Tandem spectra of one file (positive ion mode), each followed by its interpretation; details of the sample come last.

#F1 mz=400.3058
271.1542=1.00 C14H23O5+
121.0648=0.53 C8H9O+
89.0598=0.37
165.0911=0.36 C10H13O2+
229.1800=0.21 C13H25O3+
199.0730=0.19
133.0860=0.18
209.1173=0.10 C12H17O3+
200.0764=0.10
383.2798=0.09 C22H39O5+ (loss of NH3)
300.1653=0.07
93.0699=0.07 C7H9+
233.1902=0.06
83.0857=0.06 C6H11+
177.1125=0.05
101.0962=0.05 C6H13O+
147.0804=0.05 C10H11O+
98.9842=0.04
277.2164=0.04
143.0105=0.04
183.1017=0.04
299.1619=0.04
400.3035=0.04 C22H42NO5+ precursor
173.1175=0.03
123.1168=0.03
163.0755=0.03
95.0492=0.03
311.2942=0.03
ID: Tentatively Triton X-45(n=4), CC(C)(C)CC(C)(C)c1ccc(OCCOCCOCCOCCO)cc1 or a related isomer (C22H38O5, [M+NH4]+). (p = 0.51). Retention 10.5 min.
Candidates for C22H38O5 [M+NH4]+, with the chance of each: Triton X-45(n=4), CC(C)(C)CC(C)(C)c1ccc(OCCOCCOCCOCCO)cc1 (0.35); something else (0.65)

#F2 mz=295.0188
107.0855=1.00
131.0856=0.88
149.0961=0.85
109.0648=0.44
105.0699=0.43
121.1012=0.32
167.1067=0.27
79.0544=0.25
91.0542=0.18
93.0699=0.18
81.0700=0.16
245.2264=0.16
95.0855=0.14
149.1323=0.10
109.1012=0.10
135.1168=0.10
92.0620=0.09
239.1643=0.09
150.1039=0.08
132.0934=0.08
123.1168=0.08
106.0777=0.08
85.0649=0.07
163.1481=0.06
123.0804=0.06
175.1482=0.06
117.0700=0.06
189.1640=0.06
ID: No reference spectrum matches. No confident formula. By mass alone: 93.0699 C7H9+, 91.0542 C7H7+, 85.0649 C5H9O+, 81.0700 C6H9+, 79.0544 C6H7+. Retention 10.5 min.

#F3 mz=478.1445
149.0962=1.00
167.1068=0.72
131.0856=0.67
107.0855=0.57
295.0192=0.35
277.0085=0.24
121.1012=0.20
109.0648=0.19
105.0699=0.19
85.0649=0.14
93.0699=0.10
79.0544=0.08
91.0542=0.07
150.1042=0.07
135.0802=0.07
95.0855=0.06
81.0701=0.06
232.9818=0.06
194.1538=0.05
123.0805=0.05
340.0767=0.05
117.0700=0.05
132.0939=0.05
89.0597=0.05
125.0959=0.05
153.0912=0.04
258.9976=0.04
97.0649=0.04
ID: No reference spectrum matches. No confident formula. By mass alone: 167.1068 C10H15O2+, 149.0962 C10H13O+, 135.0802 C9H11O+, 131.0856 C10H11+, 123.0805 C8H11O+, 121.1012 C9H13+, 109.0648 C7H9O+, 107.0855 C8H11+, 105.0699 C8H9+, 95.0855 C7H11+, 93.0699 C7H9+, 91.0542 C7H7+, 85.0649 C5H9O+, 81.0701 C6H9+, 79.0544 C6H7+. Retention 10.5 min.

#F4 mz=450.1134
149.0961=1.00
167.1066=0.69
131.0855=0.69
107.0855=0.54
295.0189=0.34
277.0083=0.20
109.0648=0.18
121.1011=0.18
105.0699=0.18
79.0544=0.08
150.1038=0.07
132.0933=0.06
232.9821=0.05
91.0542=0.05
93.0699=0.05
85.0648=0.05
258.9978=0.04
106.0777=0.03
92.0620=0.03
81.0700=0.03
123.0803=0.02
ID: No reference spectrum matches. Candidate ion formulas, none certain: C28H17FNO4+ 0.15; C22H25ClNO5S+ 0.08. By mass alone: 149.0961 C10H13O+, 131.0855 C10H11+, 121.1011 C9H13+, 109.0648 C7H9O+, 107.0855 C8H11+, 105.0699 C8H9+, 79.0544 C6H7+. Retention 10.5 min.

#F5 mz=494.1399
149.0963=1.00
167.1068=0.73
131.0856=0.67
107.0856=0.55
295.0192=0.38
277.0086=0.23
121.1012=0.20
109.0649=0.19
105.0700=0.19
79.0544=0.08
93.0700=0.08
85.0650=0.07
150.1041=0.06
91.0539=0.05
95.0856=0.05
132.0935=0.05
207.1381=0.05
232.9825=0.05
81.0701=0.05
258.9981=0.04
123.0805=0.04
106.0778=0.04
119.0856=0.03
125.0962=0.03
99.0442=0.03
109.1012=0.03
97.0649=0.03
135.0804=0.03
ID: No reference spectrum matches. Candidate ion formulas, none certain: C17H30NNaO12P+ 0.16. By mass alone: 167.1068 C10H15O2+, 149.0963 C10H13O+, 131.0856 C10H11+, 121.1012 C9H13+, 109.0649 C7H9O+, 107.0856 C8H11+, 105.0700 C8H9+, 95.0856 C7H11+, 93.0700 C7H9+, 91.0539 C7H7+, 85.0650 C5H9O+, 79.0544 C6H7+. Retention 10.5 min.

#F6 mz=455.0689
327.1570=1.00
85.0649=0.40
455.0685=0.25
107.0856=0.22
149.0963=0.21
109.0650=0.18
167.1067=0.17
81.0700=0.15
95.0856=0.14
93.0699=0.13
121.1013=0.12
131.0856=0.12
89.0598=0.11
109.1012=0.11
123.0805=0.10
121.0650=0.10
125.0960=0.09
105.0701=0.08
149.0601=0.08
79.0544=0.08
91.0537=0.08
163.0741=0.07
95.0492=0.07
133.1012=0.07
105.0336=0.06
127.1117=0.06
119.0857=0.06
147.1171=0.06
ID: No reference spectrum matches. No confident formula. By mass alone: 167.1067 C10H15O2+, 149.0963 C10H13O+, 147.1171 C11H15+, 133.1012 C10H13+, 131.0856 C10H11+, 127.1117 C8H15O+, 125.0960 C8H13O+, 123.0805 C8H11O+, 121.1013 C9H13+, 121.0650 C8H9O+, 119.0857 C9H11+, 109.1012 C8H13+, 109.0650 C7H9O+, 107.0856 C8H11+, 105.0701 C8H9+, 95.0856 C7H11+, 95.0492 C6H7O+, 93.0699 C7H9+, 89.0598 C4H9O2+, 85.0649 C5H9O+, 81.0700 C6H9+, 79.0544 C6H7+. Retention 10.6 min.

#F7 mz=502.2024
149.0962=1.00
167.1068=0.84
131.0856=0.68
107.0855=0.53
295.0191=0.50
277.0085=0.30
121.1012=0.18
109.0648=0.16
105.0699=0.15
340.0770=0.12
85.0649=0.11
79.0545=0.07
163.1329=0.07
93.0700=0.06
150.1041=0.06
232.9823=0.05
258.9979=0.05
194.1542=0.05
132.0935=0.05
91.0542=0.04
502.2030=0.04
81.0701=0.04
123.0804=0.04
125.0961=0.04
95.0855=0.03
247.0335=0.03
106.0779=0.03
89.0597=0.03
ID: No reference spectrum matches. No confident formula. By mass alone: 167.1068 C10H15O2+, 163.1329 C8H19O3+, 149.0962 C10H13O+, 131.0856 C10H11+, 121.1012 C9H13+, 109.0648 C7H9O+, 107.0855 C8H11+, 105.0699 C8H9+, 93.0700 C7H9+, 85.0649 C5H9O+, 79.0545 C6H7+. Retention 10.5 min.

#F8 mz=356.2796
227.1278=1.00 C12H19O4+
121.0648=0.60 C8H9O+
165.0911=0.49 C10H13O2+
177.1274=0.36 C12H17O+
89.0598=0.26
320.2562=0.21
133.0859=0.17
93.0699=0.09 C7H9+
139.0754=0.07 C8H11O2+
95.0492=0.05 C6H7O+
161.1326=0.05 C12H17+
209.1172=0.04
147.0805=0.04
233.1903=0.03
163.1330=0.03
183.1019=0.02
95.0856=0.02
109.1012=0.02
ID: Tentatively CC(C)(C)CC(C)(C)c1ccc(OCCOCCOCCO)cc1 (C20H34O4, [M+NH4]+). (p = 0.61). Retention 10.5 min.
Candidates for C20H34O4 [M+NH4]+, with the chance of each: CC(C)(C)CC(C)(C)c1ccc(OCCOCCOCCO)cc1 (0.61); CCCCCC(C)(C)c1ccc(OCCOCCOCCO)cc1 (0.06); something else (0.33)

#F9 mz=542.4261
89.0598=1.00 C4H9O2+
85.1013=0.55 C6H13+
133.0860=0.28 C6H13O3+
229.2164=0.16 C14H29O2+
273.2426=0.15 C16H33O3+
157.1013=0.12 C12H13+
117.0910=0.10 C6H13O2+
177.1122=0.10 C8H17O4+
131.1067=0.08 C7H15O2+
87.0442=0.08 C4H7O2+
83.0857=0.07 C6H11+
185.1900=0.07 C12H25O+
141.1638=0.07 C10H21+
163.1329=0.06 C8H19O3+
99.1169=0.05 C7H15+
93.0699=0.05 C7H9+
217.1227=0.04 C14H17O2+
195.1228=0.04 C8H19O5+
175.1329=0.04
218.1303=0.04
107.0704=0.04
171.1166=0.03
525.4000=0.03
85.0649=0.03
87.0805=0.03
107.0855=0.03
105.0699=0.03
199.1117=0.03
ID: Tentatively CCCCCCCCCCCOCCOCCOCCOCCOCCOCCOCCOCCO or a related isomer (C27H56O9, [M+NH4]+). Class: Organooxygen compounds. (p = 0.50). Retention 10.6 min.

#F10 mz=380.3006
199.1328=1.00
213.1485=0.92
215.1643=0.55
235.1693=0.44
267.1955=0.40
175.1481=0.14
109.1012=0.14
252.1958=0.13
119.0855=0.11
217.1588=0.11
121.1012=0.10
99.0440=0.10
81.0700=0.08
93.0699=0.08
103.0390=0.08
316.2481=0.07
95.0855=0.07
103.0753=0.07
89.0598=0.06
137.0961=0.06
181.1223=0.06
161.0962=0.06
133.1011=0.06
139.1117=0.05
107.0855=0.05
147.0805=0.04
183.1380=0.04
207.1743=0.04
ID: Likely formula C19H38O6 ([M+NH4]+, ion C19H42NO6+). Retention 10.5 min.

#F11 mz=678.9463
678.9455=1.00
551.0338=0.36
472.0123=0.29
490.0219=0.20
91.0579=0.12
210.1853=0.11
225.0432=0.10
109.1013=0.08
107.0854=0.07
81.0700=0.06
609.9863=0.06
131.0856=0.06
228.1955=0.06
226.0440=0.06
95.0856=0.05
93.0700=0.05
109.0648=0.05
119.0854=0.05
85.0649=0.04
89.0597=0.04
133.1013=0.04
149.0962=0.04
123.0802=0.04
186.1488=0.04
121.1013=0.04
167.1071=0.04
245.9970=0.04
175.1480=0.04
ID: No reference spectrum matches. No confident formula. By mass alone: 167.1071 C10H15O2+, 149.0962 C10H13O+, 133.1013 C10H13+, 131.0856 C10H11+, 123.0802 C8H11O+, 121.1013 C9H13+, 119.0854 C9H11+, 109.1013 C8H13+, 109.0648 C7H9O+, 107.0854 C8H11+, 95.0856 C7H11+, 93.0700 C7H9+, 89.0597 C4H9O2+, 85.0649 C5H9O+, 81.0700 C6H9+. Retention 10.6 min.

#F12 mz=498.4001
89.0598=1.00 C4H9O2+
85.1013=0.55 C6H13+
133.0859=0.23 C6H13O3+
229.2163=0.22 C14H29O2+
273.2425=0.12 C16H33O3+
117.0910=0.12 C6H13O2+
177.1122=0.10 C8H17O4+
87.0442=0.08 C4H7O2+
83.0857=0.07 C6H11+
141.1638=0.07 C10H21+
131.1067=0.06 C7H15O2+
481.3740=0.06 C25H53O8+ (loss of NH3)
185.1901=0.05 C12H25O+
99.1169=0.05 C7H15+
147.1017=0.03
175.1331=0.03
97.1012=0.03
103.0754=0.03
191.1277=0.02
87.0805=0.02
161.1174=0.02
149.0962=0.02
ID: Tentatively CCCCCCCCCCCOCCOCCOCCOCCOCCOCCOCCO or a related isomer (C25H52O8, [M+NH4]+). Class: Organooxygen compounds. (p = 0.51). Retention 10.6 min.

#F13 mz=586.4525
89.0598=1.00 C4H9O2+
133.0860=0.31 C6H13O3+
85.1013=0.29 C6H13+
105.0700=0.16 C8H9+
229.2165=0.15 C14H29O2+
131.1067=0.14 C7H15O2+
177.1122=0.12 C8H17O4+
135.0806=0.09 C9H11O+
87.0441=0.09 C4H7O2+
134.0728=0.09
149.0962=0.08 C10H13O+
273.2432=0.08 C16H33O3+
283.1749=0.07 C12H27O7+
107.0856=0.07 C8H11+
131.0858=0.07 C10H11+
153.0913=0.06 C9H13O2+
85.0649=0.06 C5H9O+
167.1067=0.06 C10H15O2+
93.0699=0.06 C7H9+
157.1013=0.06 C12H13+
117.0909=0.06 C6H13O2+
117.0702=0.05 C9H9+
116.0622=0.05
205.1223=0.05 C13H17O2+
315.1912=0.05
83.0857=0.05 C6H11+
95.0856=0.05 C7H11+
217.1227=0.05 C14H17O2+
ID: Tentatively CCCCCCCCCCCOCCOCCOCCOCCOCCOCCOCCOCCOCCO or a related isomer (C29H60O10, [M+NH4]+). Class: Organooxygen compounds. (p = 0.50). Retention 10.6 min.

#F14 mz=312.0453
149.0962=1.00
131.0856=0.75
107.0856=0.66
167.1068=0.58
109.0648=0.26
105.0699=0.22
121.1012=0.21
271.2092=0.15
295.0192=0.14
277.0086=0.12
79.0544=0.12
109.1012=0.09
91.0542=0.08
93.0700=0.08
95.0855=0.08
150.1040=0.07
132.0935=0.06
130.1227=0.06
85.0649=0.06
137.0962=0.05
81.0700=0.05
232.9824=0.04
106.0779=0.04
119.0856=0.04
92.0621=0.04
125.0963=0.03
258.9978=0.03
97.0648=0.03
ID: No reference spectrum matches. Candidate ion formulas, none certain: C13H15NO4PS+ 0.79. Top candidate: [M+H]+ of C13H14NO4PS. Under C13H15NO4PS+: assigned ions: 295.0192 C13H12O4PS+, 277.0086 C13H10O3PS+, 149.0962 C10H13O+, 137.0962 C9H13O+, 131.0856 C10H11+, 121.1012 C9H13+, 109.0648 C7H9O+, 107.0856 C8H11+, 105.0699 C8H9+, 95.0855 C7H11+, 93.0700 C7H9+, 91.0542 C7H7+, 85.0649 C5H9O+, 81.0700 C6H9+, 79.0544 C6H7+. Precursor loses NH3 to 295.0192, H2O + NH3 to 277.0086. Retention 10.5 min.

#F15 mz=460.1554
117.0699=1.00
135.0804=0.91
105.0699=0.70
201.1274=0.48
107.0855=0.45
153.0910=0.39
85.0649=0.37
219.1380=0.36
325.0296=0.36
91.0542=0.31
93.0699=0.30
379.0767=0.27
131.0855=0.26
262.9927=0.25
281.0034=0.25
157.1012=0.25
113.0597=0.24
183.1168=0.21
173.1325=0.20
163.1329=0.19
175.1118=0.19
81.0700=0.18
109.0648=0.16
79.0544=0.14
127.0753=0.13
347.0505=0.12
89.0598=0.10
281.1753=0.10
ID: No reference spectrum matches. Candidate ion formulas, none certain: C30H22NO4+ 0.10. By mass alone: 173.1325 C13H17+, 163.1329 C8H19O3+, 157.1012 C12H13+, 153.0910 C9H13O2+, 135.0804 C9H11O+, 131.0855 C10H11+, 127.0753 C7H11O2+, 117.0699 C9H9+, 113.0597 C6H9O2+, 109.0648 C7H9O+, 107.0855 C8H11+, 105.0699 C8H9+, 93.0699 C7H9+, 91.0542 C7H7+, 89.0598 C4H9O2+, 85.0649 C5H9O+, 81.0700 C6H9+, 79.0544 C6H7+. Retention 10.5 min.

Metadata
Source given for the study: environmental samples
Acquired on: Q Exactive
Study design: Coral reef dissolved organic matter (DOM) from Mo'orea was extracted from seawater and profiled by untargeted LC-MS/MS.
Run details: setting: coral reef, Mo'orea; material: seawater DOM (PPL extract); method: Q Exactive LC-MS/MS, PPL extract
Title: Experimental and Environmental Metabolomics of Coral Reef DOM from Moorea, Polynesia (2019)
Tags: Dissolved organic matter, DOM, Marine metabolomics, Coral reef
